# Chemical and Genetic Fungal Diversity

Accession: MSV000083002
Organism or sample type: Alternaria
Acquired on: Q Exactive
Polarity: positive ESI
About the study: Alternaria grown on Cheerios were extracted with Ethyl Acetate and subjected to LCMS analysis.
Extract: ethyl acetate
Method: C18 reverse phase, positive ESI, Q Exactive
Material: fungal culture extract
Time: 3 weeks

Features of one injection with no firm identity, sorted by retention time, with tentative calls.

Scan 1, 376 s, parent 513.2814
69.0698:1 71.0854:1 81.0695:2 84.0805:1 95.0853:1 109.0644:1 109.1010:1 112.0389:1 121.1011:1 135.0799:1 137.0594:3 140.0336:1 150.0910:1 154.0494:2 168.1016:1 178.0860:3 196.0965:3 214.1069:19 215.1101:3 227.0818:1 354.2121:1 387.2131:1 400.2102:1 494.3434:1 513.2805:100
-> Best ion formula, uncertain: C28H42NaO7+. This ion alone may not settle the call.

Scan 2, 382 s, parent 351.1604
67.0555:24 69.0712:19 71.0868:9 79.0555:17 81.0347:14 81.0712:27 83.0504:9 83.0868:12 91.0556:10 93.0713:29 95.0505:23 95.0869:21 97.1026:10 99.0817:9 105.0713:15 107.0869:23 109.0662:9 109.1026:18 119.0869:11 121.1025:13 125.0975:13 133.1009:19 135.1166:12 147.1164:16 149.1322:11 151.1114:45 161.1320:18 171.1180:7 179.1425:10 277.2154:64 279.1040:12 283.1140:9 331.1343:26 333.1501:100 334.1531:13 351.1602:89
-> Losses from the precursor: H2O to 333.1501. Low-mass fragments fit 161.1320 C12H17+, 151.1114 C10H15O+, 149.1322 C11H17+, 147.1164 C11H15+, 135.1166 C10H15+, 133.1009 C10H13+.

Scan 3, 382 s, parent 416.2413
58.0653:100[C3H8N+] 81.0698:13[C6H9+] 95.0853:10[C7H11+] 102.0547:14[C4H8NO2+] 105.0696:14[C8H9+] 119.0852:24[C9H11+] 120.0653:17[C4H10NO3+] 134.0962:19[C9H12N+] 143.0824:13 152.0336:11[C7H6NO3+] 156.1016:21[C8H14NO2+] 157.1007:11[C12H13+] 159.1164:37[C12H15+] 161.1321:18[C12H17+] 168.1015:21[C9H14NO2+] 171.1488:18 173.1319:15[C13H17+] 188.0553:16[C7H10NO5+] 199.1457:21 200.0914:72[C9H14NO4+] 213.1633:11[C16H21+] 217.0967:11 229.1942:10[C17H25+] 238.1543:10 256.1806:18[C18H24O+•] 271.2054:17[C19H27O+] 297.1845:11[C20H25O2+] 312.1697:36 313.1730:17 370.2353:12 380.2566:12 385.1977:56 398.2286:13 398.2671:57 399.2713:11 416.2366:25
-> Likely formula C24H33NO5 ([M+H]+, ion C24H34NO5+). This scan alone may not settle the call.
